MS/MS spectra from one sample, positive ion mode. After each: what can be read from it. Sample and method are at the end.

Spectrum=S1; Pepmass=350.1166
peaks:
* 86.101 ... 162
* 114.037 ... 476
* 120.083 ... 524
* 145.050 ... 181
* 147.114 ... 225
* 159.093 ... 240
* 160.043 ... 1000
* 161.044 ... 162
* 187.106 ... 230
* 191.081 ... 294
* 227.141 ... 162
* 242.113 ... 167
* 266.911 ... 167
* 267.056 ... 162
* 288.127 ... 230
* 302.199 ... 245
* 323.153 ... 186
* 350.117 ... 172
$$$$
[M+H]+ of C16H19N3O4S; a weak lead is Ampicillin, CC1(C)SC2C(NC(=O)C(N)c3ccccc3)C(=O)N2C1C(=O)O or something close to it. RT 175 s.

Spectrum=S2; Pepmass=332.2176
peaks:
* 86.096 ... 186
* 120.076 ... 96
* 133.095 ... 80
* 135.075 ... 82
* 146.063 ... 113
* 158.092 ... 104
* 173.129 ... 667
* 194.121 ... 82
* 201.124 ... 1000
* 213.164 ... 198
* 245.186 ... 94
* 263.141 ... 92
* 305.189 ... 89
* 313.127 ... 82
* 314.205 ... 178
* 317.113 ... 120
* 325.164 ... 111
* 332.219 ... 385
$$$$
Likely formula C15H29N3O5 ([M+H]+, ion C15H30N3O5+). Estimated probability 0.73. RT 154 s.
Structure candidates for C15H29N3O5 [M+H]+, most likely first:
- Ser-Leu-Leu, CC(C)CC(NC(=O)C(CC(C)C)NC(=O)C(N)CO)C(=O)O 0.19
- Ser-Ile-Ile, CCC(C)C(NC(=O)C(NC(=O)C(N)CO)C(C)CC)C(=O)O 0.09
- Thr-Val-Leu, CC(C)CC(NC(=O)C(NC(=O)C(N)C(C)O)C(C)C)C(=O)O 0.09
- Ser-Leu-Ile, CCC(C)C(NC(=O)C(CC(C)C)NC(=O)C(N)CO)C(=O)O 0.08
- Ser-Ile-Leu, CCC(C)C(NC(=O)C(N)CO)C(=O)NC(CC(C)C)C(=O)O 0.07
- not listed 0.48

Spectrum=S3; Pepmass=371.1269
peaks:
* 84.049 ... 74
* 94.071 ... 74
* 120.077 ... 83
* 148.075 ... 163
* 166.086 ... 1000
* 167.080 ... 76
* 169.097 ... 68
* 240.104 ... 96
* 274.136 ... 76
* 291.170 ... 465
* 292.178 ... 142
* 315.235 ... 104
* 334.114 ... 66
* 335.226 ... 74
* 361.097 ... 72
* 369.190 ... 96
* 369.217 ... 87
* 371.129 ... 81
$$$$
Mass differences fit SO3 to 291.170. Ion formula probably C16H23N2O6S+. Estimated probability 0.61. RT 178 s.

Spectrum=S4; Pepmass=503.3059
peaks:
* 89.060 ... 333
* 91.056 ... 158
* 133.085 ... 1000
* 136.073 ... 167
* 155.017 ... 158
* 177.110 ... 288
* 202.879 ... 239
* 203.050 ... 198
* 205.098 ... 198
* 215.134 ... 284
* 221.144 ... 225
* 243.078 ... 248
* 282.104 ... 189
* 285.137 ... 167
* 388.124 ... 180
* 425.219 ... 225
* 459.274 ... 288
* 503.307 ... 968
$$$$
Ion formula probably C22H47O12+. This scan alone may not settle the call. Some main peaks are unassigned, so the spectrum may be mixed. RT 164 s.

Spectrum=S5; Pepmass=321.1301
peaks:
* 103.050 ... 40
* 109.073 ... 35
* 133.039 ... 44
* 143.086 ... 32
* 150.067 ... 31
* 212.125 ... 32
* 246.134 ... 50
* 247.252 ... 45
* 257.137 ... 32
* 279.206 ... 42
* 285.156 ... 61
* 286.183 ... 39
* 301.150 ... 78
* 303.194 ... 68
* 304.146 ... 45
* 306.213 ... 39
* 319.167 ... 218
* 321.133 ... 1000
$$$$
Fragments with one fitting formula: 143.086 C11H11+, 103.050 C3H7N2O2+. RT 182 s.

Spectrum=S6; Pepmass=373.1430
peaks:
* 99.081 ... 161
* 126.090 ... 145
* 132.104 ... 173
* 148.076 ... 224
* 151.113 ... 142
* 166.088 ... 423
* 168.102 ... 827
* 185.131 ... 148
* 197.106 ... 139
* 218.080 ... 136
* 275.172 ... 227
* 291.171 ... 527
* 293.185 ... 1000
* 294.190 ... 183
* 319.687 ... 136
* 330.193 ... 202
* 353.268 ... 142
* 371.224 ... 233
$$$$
Mass differences fit SO3 to 293.185. Fragments with one fitting formula: 168.102 C9H14NO2+. RT 183 s.

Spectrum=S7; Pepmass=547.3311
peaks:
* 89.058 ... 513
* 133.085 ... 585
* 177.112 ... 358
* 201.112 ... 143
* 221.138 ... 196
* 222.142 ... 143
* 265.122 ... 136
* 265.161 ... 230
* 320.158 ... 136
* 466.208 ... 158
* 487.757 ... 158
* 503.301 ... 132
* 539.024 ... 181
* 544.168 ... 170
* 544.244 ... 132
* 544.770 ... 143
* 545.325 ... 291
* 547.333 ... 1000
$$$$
Ion formula probably C24H51O13+. The call may need more than this one scan. Some main peaks are unassigned, so the spectrum may be mixed. RT 171 s.

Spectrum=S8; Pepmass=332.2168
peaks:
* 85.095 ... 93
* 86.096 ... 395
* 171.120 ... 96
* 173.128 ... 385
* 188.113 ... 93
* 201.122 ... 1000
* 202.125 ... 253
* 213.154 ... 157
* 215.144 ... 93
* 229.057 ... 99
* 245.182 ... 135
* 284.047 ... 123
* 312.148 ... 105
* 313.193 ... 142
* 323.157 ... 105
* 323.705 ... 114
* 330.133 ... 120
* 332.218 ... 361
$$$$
Likely formula C15H29N3O5 ([M+H]+, ion C15H30N3O5+). This scan alone may not settle the call. Estimated probability 0.92. RT 153 s.

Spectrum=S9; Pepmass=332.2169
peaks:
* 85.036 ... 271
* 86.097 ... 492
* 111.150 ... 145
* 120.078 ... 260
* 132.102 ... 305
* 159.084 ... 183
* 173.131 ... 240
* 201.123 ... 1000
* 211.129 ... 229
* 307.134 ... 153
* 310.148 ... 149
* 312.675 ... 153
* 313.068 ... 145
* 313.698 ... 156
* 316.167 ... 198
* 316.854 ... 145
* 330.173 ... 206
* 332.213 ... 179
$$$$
The ion is C15H30N3O5+. This scan alone may not settle the call. RT 155 s.

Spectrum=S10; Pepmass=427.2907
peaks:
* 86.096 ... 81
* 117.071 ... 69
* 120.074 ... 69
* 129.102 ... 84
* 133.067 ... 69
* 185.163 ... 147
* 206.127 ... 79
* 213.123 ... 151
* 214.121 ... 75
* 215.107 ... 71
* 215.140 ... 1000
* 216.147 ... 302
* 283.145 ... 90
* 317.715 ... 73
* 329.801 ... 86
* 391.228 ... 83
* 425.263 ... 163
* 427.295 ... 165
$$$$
The ion is C21H39N4O5+. This scan alone may not settle the call. RT 154 s.

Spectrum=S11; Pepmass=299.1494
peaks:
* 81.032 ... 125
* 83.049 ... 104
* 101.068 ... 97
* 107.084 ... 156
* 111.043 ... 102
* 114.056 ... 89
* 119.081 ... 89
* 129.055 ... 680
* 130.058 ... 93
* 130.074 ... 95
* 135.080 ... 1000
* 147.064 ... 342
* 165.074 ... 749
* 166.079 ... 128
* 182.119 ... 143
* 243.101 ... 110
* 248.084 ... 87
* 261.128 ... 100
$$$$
Likely formula C15H22O6 ([M+H]+, ion C15H23O6+). This scan alone may not settle the call. Estimated probability 0.86. RT 183 s.

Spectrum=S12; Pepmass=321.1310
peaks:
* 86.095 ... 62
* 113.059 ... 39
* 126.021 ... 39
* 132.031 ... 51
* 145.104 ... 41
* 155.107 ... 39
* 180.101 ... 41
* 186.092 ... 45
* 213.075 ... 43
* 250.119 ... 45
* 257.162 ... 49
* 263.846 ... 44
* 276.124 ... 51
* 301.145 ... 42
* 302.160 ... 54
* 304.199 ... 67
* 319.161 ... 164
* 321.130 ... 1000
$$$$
Fragments with one fitting formula: 155.107 C9H15O2+, 113.059 C6H9O2+. RT 181 s.

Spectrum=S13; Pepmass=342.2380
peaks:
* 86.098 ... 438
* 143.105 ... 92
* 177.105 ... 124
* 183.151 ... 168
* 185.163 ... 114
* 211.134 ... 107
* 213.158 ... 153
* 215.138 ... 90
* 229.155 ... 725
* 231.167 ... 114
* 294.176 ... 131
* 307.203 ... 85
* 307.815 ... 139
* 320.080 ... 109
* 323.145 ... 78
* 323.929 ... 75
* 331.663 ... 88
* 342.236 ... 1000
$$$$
Unassigned. RT 160 s.

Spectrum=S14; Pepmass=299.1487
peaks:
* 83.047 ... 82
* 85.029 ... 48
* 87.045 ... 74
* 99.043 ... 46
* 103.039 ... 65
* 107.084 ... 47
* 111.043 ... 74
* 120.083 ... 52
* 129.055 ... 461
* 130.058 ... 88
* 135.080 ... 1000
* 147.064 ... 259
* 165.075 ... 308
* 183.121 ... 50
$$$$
Likely formula C15H22O6 ([M+H]+, ion C15H23O6+). Estimated probability 0.87. RT 182 s.
Structure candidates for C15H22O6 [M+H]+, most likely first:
- Cc1ccc(C2OC(CO)C(O)C(C(O)CO)O2)cc1C 0.07
- CCC1(c2ccccc2)OC(C(O)CO)C(C(O)CO)O1 0.03
- not listed 0.90

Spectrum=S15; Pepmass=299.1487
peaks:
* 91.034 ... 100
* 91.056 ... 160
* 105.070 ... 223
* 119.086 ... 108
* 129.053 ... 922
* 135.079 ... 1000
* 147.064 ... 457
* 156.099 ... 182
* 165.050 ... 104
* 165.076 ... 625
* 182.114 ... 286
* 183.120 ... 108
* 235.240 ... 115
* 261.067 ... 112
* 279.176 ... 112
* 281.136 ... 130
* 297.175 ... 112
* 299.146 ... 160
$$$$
Mass differences fit C6H12O6 to 119.086. Ion formula probably C15H23O6+. RT 184 s.

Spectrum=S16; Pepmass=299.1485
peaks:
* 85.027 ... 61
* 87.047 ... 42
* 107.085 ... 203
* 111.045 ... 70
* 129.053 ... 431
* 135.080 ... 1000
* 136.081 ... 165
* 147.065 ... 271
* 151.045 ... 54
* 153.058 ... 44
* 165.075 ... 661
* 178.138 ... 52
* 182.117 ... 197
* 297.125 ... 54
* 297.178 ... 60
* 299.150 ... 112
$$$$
Likely formula C15H22O6 ([M+H]+, ion C15H23O6+). Estimated probability 0.81. RT 181 s.

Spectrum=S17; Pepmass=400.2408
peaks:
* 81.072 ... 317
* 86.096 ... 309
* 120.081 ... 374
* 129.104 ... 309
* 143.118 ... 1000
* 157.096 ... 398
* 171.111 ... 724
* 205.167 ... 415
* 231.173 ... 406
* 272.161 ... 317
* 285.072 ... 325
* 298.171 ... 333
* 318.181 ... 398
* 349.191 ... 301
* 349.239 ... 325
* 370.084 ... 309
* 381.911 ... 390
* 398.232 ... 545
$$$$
Fragments with one fitting formula: 120.081 C8H10N+, 86.096 C5H12N+. RT 182 s.

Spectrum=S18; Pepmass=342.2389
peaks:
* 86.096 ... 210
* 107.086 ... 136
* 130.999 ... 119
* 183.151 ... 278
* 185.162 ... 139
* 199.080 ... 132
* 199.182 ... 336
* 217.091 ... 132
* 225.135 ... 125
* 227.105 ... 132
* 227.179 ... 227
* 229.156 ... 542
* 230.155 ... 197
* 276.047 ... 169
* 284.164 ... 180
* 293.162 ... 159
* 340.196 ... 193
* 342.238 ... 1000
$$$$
The ion is C17H32N3O4+. This scan alone may not settle the call. RT 162 s.

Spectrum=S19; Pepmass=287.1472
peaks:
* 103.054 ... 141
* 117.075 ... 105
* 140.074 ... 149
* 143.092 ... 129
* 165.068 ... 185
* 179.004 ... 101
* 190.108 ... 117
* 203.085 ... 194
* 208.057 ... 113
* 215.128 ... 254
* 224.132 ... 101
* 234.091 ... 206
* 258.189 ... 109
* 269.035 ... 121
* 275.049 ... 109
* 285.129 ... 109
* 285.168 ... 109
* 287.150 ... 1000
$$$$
Fragments with one fitting formula: 103.054 C8H7+. RT 175 s.

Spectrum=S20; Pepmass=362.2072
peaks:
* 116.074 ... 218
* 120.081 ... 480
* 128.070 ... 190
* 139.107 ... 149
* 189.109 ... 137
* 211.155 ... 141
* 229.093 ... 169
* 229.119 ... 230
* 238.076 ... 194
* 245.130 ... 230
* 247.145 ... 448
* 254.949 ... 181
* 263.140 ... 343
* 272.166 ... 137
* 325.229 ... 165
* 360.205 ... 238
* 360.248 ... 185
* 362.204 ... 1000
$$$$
No annotation. RT 163 s.

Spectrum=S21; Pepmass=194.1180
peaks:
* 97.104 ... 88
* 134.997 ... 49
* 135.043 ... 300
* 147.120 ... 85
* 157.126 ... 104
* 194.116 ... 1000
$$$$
Ion formula probably C11H16NO2+. This scan alone may not settle the call. RT 157 s.

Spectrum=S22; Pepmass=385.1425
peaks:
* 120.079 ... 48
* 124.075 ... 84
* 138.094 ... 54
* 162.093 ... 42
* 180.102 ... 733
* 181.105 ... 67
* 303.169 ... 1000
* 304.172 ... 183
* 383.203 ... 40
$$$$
Fragments with one fitting formula: 124.075 C7H10NO+. Candidate ion formulas, none certain: C17H25N2O6S+ (score 0.12, explains 52%). RT 185 s.

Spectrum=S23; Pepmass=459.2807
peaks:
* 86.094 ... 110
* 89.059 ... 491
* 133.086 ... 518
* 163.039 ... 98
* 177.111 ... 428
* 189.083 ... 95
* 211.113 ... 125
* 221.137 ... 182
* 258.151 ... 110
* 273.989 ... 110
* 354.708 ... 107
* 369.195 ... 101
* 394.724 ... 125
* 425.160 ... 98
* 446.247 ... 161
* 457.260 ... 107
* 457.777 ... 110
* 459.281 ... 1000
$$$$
Tentatively decaethylene glycol, OCCOCCOCCOCCOCCOCCOCCOCCOCCOCCO (C20H42O11, [M+H]+). RT 156 s.

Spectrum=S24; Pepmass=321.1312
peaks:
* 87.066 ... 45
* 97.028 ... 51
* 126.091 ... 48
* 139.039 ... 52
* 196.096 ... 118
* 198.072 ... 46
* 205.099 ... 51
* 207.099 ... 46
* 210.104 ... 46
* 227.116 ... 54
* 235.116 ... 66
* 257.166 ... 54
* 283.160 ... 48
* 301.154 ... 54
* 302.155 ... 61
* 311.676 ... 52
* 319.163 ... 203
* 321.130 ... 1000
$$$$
Fragments with one fitting formula: 126.091 C7H12NO+, 97.028 C5H5O2+. RT 183 s.

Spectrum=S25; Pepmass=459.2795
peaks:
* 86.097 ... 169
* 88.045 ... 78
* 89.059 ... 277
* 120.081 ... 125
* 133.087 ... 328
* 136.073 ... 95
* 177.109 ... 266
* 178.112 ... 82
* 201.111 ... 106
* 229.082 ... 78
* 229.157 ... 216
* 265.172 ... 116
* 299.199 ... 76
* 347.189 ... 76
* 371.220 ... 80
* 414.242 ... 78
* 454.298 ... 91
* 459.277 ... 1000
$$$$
Fragments with one fitting formula: 120.081 C8H10N+, 89.059 C4H9O2+, 86.097 C5H12N+. RT 157 s.

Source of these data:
Organism: Mus musculus
MS platform: maXis
Preparation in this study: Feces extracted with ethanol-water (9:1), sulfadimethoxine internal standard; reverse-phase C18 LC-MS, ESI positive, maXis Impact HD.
Sample metadata: material: feces; health: HCC; treatment: high-fat diet; strain: C57Bl/6; time: 11 months; extract: ethanol-water (9:1); antibiotics: none; method: reverse phase C18, ESI positive, maXis Impact HD
Data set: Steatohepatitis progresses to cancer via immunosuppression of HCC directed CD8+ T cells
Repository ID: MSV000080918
